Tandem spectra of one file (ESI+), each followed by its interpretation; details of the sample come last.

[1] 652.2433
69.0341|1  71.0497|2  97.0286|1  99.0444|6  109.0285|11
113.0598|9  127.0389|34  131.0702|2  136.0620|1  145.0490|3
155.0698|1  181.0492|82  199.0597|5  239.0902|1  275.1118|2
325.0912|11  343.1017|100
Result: Likely formula C27H38O17 ([M+NH4]+, ion C27H42NO17+). Likely class: Tannins. tR 4.2 min.
Peak formulas, by exact mass: 199.0597 C9H11O5+ | 181.0492 C9H9O4+ | 127.0389 C6H7O3+ | 113.0598 C6H9O2+ | 109.0285 C6H5O2+ | 99.0444 C5H7O2+

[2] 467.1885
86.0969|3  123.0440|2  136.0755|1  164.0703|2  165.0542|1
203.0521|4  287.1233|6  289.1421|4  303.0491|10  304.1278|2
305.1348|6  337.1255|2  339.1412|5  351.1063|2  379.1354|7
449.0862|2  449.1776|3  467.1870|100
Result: Fragments with one fitting formula: 123.0440 C7H7O2+, 86.0969 C5H12N+. Formula: undetermined. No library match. tR 4.3 min.

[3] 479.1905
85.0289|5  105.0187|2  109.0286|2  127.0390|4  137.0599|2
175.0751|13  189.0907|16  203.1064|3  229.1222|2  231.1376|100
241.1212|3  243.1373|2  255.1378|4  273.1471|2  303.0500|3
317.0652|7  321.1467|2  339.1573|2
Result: Composition C24H31O10+; not identified further. tR 4.4 min.

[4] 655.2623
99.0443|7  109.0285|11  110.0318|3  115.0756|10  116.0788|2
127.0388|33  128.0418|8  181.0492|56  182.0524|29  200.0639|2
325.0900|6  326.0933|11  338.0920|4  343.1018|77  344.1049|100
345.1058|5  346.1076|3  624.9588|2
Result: Ion formula probably C31H43O15+. This ion alone may not settle the call. tR 4.2 min.
Peak formulas, by exact mass: 344.1049 C22H16O4+• | 326.0933 C22H14O3+• | 181.0492 C9H9O4+ | 127.0388 C6H7O3+ | 115.0756 C6H11O2+ | 109.0285 C6H5O2+ | 99.0443 C5H7O2+

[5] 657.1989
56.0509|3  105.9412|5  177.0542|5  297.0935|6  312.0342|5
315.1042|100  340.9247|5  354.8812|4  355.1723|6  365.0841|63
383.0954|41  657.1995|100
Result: Ion formula probably C27H38NaO17+. This ion alone may not settle the call. tR 4.2 min.
Peak formulas, by exact mass: 657.1995 C27H38NaO17+ precursor | 383.0954 C15H20NaO10+ | 365.0841 C15H18NaO9+ | 355.1723 C16H28NaO7+ | 177.0542 C10H9O3+

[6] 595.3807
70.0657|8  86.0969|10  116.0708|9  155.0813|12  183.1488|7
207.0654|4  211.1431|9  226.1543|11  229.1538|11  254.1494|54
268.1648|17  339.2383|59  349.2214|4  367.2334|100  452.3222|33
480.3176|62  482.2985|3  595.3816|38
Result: Likely formula C29H50N6O7 ([M+H]+, ion C29H51N6O7+). tR 4.4 min.
Peak formulas, by exact mass: 595.3816 C29H51N6O7+ precursor | 480.3176 C24H42N5O5+ | 339.2383 C16H35O7+ | 268.1648 C11H20N6O2+• | 254.1494 C10H18N6O2+• | 226.1543 C9H18N6O+• | 183.1488 C10H19N2O+ | 155.0813 C7H11N2O2+ | 116.0708 C5H10NO2+ | 86.0969 C5H12N+ | 70.0657 C4H8N+

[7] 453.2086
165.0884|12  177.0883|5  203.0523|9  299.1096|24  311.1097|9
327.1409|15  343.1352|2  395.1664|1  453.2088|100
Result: Likely formula C21H34O9 ([M+Na]+, ion C21H34NaO9+). tR 4.2 min.

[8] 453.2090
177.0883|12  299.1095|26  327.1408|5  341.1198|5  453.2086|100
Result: Ion formula probably C21H34NaO9+. tR 4.3 min.

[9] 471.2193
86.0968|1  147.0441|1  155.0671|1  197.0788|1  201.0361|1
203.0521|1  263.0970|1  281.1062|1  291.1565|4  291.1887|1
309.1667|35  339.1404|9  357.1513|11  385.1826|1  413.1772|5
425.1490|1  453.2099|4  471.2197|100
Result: Likely formula C21H36O10 ([M+Na]+, ion C21H36NaO10+). tR 4.2 min.

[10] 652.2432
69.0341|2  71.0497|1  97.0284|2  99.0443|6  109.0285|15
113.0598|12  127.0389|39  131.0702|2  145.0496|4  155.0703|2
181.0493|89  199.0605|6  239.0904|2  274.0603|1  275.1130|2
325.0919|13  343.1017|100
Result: Likely formula C27H38O17 ([M+NH4]+, ion C27H42NO17+). Likely class: Tannins. tR 4.2 min.
Peak formulas, by exact mass: 325.0919 C15H17O8+ | 199.0605 C9H11O5+ | 181.0493 C9H9O4+ | 127.0389 C6H7O3+ | 113.0598 C6H9O2+ | 109.0285 C6H5O2+ | 99.0443 C5H7O2+

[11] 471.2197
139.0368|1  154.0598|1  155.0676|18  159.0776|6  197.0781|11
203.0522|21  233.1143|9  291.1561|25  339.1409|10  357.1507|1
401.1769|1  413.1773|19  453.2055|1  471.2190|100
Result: Likely formula C21H36O10 ([M+Na]+, ion C21H36NaO10+). tR 4.4 min.
Peak formulas, by exact mass: 471.2190 C21H36NaO10+ precursor | 339.1409 C15H24NaO7+ | 203.0522 C6H12NaO6+ | 197.0781 C8H14NaO4+ | 159.0776 C9H12NaO+ | 155.0676 C6H12NaO3+

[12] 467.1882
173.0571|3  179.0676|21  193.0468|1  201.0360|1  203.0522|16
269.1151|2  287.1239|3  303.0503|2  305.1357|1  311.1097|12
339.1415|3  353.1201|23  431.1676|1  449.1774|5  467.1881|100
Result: Ion formula probably C21H32NaO10+. tR 4.4 min.
Peak formulas, by exact mass: 467.1881 C21H32NaO10+ precursor | 339.1415 C15H24NaO7+ | 311.1097 C13H20NaO7+ | 305.1357 C15H22NaO5+ | 269.1151 C15H18NaO3+ | 203.0522 C6H12NaO6+ | 193.0468 C8H10NaO4+ | 179.0676 C8H12NaO3+ | 173.0571 C9H10NaO2+

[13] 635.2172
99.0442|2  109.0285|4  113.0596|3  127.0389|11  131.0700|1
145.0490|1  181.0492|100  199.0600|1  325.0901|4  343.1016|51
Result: Ion formula probably C27H39O17+. tR 4.2 min.
Peak formulas, by exact mass: 181.0492 C9H9O4+ | 127.0389 C6H7O3+

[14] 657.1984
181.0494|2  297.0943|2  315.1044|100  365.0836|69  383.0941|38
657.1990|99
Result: Composition C27H38NaO17+; not identified further. This ion alone may not settle the call. tR 4.2 min.

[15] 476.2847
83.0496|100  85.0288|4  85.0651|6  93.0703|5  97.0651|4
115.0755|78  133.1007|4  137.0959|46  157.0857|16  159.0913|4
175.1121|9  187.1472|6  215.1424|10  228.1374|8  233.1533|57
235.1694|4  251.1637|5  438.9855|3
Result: Ion formula probably C23H42NO9+. tR 4.3 min.
Peak formulas, by exact mass: 233.1533 C15H21O2+ | 175.1121 C12H15O+ | 157.0857 C8H13O3+ | 137.0959 C9H13O+ | 115.0755 C6H11O2+ | 97.0651 C6H9O+ | 93.0703 C7H9+ | 85.0651 C5H9O+ | 83.0496 C5H7O+

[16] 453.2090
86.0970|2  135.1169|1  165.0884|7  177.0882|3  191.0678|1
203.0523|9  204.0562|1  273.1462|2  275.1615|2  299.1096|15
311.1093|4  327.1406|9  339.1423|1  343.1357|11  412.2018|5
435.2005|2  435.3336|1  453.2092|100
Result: Precursor loses C6H12O6 to 273.1462. Fragments with one fitting formula: 135.1169 C10H15+, 86.0970 C5H12N+. Formula: undetermined. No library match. tR 4.2 min.

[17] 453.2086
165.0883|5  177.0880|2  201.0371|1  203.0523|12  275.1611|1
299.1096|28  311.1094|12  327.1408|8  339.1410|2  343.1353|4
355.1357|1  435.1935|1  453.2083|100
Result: Likely formula C21H34O9 ([M+Na]+, ion C21H34NaO9+). tR 4.2 min.

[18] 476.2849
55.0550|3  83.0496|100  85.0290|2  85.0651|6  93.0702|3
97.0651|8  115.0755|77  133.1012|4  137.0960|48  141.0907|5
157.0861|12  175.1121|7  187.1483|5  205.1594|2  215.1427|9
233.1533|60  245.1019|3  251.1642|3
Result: Ion formula probably C23H42NO9+. tR 4.3 min.
Peak formulas, by exact mass: 233.1533 C15H21O2+ | 215.1427 C15H19O+ | 187.1483 C14H19+ | 175.1121 C12H15O+ | 157.0861 C8H13O3+ | 141.0907 C8H13O2+ | 137.0960 C9H13O+ | 133.1012 C10H13+ | 115.0755 C6H11O2+ | 97.0651 C6H9O+ | 85.0651 C5H9O+ | 83.0496 C5H7O+

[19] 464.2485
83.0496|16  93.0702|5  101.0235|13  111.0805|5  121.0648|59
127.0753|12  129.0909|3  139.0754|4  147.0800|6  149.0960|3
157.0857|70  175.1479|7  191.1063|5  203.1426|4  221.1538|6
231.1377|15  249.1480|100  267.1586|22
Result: Likely formula C21H34O10 ([M+NH4]+, ion C21H38NO10+). tR 4.4 min.
Peak formulas, by exact mass: 231.1377 C15H19O2+ | 221.1538 C14H21O2+ | 191.1063 C12H15O2+ | 175.1479 C13H19+ | 157.0857 C8H13O3+ | 147.0800 C10H11O+ | 139.0754 C8H11O2+ | 127.0753 C7H11O2+ | 121.0648 C8H9O+ | 111.0805 C7H11O+ | 101.0235 C4H5O3+ | 93.0702 C7H9+ | 83.0496 C5H7O+

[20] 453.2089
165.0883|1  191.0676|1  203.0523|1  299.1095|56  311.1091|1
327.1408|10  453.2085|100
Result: Likely formula C21H34O9 ([M+Na]+, ion C21H34NaO9+). tR 4.3 min.

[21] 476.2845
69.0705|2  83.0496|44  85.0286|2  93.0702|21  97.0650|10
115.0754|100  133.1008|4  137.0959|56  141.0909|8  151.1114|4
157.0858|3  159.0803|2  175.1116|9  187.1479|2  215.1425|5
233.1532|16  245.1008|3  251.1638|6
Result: Ion formula probably C23H42NO9+. tR 4.4 min.
Peak formulas, by exact mass: 175.1116 C12H15O+ | 141.0909 C8H13O2+ | 137.0959 C9H13O+ | 115.0754 C6H11O2+ | 97.0650 C6H9O+ | 93.0702 C7H9+ | 83.0496 C5H7O+

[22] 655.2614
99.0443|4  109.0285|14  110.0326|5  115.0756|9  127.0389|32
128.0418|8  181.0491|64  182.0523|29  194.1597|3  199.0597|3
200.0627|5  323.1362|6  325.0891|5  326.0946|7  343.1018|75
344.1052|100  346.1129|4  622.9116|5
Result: Ion formula probably C31H43O15+. This ion alone may not settle the call. tR 4.2 min.
Peak formulas, by exact mass: 344.1052 C22H16O4+• | 181.0491 C9H9O4+ | 127.0389 C6H7O3+ | 115.0756 C6H11O2+ | 109.0285 C6H5O2+

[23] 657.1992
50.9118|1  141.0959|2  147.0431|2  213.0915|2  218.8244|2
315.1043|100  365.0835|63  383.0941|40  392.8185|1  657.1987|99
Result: Composition C27H38NaO17+; not identified further. This ion alone may not settle the call. tR 4.2 min.

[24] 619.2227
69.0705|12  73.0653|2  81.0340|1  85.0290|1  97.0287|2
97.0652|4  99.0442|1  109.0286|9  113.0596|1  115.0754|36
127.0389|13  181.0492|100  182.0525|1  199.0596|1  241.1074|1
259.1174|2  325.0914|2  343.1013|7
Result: Fragments with one fitting formula: 115.0754 C6H11O2+, 109.0286 C6H5O2+, 69.0705 C5H9+. Formula: undetermined. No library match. tR 4.2 min.

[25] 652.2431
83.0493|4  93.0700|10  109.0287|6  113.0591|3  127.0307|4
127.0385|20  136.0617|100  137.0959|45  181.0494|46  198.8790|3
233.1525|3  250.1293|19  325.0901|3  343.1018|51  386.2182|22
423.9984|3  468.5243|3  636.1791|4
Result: Composition C27H42NO17+; not identified further. Likely class: Tannins. A better scan would help confirm this. tR 4.2 min.
Peak formulas, by exact mass: 386.2182 C19H32NO7+ | 250.1293 C10H20NO6+ | 181.0494 C9H9O4+ | 137.0959 C9H13O+ | 127.0385 C6H7O3+ | 109.0287 C6H5O2+ | 93.0700 C7H9+

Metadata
Organism or sample type: Thymus praecox
MS platform: Orbitrap Fusion
Material: leaf
Setting: botanical garden, adult live plants
Dataset: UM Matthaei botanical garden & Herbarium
